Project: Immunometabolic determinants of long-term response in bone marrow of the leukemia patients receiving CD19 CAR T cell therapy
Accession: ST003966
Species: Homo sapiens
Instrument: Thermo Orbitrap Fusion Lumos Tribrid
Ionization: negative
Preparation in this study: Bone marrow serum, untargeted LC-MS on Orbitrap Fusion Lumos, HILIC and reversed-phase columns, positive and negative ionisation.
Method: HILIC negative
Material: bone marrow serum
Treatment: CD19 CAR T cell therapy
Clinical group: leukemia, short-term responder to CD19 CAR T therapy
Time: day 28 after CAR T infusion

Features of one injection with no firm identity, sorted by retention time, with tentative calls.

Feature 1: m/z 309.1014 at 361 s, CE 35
80.965 (100) (HO3S-)
81.964 (6)
178.297 (8)
195.704 (3)
Ion C12H21O7S-, likely [M-H]- of C12H22O7S; structure open. Likely class: Fatty Acyls.

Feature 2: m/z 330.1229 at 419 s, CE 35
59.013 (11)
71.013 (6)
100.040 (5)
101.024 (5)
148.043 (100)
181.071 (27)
Formula candidates: C11H24NO8S- (score 0.76, explains 76%). Under C11H24NO8S-: peaks explained: 181.071 C6H13O6-, 148.043 C5H10NO2S-, 101.024 C4H5O3-, 100.040 C4H6NO2-, 71.013 C3H3O2-, 59.013 C2H3O2-. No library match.

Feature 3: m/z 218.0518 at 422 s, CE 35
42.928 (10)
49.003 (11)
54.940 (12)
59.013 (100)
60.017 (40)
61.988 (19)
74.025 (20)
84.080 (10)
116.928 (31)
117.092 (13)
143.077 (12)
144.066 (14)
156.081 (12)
The ion is C6H14ClO6-. The selected precursor is its M+1 isotope peak.

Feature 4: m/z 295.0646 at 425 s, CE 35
68.995 (76) (CF3-)
112.985 (100) (C2F3O2- (loss of C6H14O6))
Ion C8H14F3O8-, likely [M+CF3COO]- of C6H14O6; structure open. Another ion of the same compound would help confirm this.

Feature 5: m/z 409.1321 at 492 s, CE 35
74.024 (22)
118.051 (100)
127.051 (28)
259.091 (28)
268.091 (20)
Low-mass fragments fit 127.051 C5H7N2O2-, 118.051 C4H8NO3-, 74.024 C2H4NO2-. Commonly read as 74.024 (glycinate), though other structures fit. Formula: undetermined. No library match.

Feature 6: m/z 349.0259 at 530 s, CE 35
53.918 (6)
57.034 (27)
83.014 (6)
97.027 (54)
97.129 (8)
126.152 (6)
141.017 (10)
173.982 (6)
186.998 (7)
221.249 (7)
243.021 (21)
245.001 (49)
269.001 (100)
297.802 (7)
Low-mass fragments fit 83.014 C4H3O2-, 57.034 C3H5O-. Formula: undetermined. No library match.

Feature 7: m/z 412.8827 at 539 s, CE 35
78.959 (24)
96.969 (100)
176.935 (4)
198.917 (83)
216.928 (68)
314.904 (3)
Likely inorganic or metal-containing ion.

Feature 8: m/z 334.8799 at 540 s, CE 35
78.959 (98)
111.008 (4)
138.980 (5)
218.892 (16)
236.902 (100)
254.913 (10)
Likely inorganic or metal-containing ion.

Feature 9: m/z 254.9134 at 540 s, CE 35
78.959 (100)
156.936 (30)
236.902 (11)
Likely inorganic or metal-containing ion. The spectrum may be mixed.

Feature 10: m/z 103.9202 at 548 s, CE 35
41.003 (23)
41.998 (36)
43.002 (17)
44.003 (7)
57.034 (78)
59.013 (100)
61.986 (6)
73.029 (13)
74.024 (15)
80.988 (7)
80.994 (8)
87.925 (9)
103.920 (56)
Formula: undetermined. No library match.

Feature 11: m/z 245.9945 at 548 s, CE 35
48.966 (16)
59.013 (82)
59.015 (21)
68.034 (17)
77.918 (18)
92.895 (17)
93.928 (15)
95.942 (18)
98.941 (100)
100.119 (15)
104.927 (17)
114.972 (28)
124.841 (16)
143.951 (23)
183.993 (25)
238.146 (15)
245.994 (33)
Likely inorganic or metal-containing ion.

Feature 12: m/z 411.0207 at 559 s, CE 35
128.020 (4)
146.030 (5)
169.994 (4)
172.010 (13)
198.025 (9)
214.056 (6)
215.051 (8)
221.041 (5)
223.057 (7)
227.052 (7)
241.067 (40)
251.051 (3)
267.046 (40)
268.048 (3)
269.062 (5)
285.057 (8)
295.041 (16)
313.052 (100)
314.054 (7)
Formula candidates: C11H16N4O7PS2- (score 0.37, explains 97%). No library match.

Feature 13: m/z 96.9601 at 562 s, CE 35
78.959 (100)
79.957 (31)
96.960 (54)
The ion is HO4S-. May be an in-source fragment. Much of the strong signal is not assigned to this ion.

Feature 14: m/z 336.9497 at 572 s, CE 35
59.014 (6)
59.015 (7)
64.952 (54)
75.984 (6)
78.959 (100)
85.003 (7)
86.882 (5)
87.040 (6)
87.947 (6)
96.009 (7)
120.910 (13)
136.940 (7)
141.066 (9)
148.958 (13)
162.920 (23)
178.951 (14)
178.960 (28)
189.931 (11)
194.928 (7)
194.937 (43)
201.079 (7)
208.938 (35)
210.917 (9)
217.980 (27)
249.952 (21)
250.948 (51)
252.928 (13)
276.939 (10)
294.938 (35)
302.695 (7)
Likely inorganic or metal-containing ion.

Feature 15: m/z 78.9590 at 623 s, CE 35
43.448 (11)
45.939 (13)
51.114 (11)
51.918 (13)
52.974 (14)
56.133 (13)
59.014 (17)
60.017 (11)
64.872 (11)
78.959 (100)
The ion is O3P-. May be an in-source fragment. Much of the strong signal is not assigned to this ion.

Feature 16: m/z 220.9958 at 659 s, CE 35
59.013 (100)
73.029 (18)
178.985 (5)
Low-mass fragments fit 73.029 C3H5O2-, 59.013 C2H3O2-. Formula: undetermined. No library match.
